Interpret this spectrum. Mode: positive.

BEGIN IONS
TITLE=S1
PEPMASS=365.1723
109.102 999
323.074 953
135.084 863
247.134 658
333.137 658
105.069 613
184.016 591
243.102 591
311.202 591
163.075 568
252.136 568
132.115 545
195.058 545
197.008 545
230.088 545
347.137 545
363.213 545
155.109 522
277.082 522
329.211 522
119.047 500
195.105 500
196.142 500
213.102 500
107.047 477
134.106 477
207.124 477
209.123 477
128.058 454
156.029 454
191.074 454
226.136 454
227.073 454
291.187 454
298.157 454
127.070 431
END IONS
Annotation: Ion formula probably C18H30KO5+. This ion alone may not settle the call. Retention time: 257 s.

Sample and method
Species: Homo sapiens
Acquired on: maXis
Sample metadata: material: skin swab
Project: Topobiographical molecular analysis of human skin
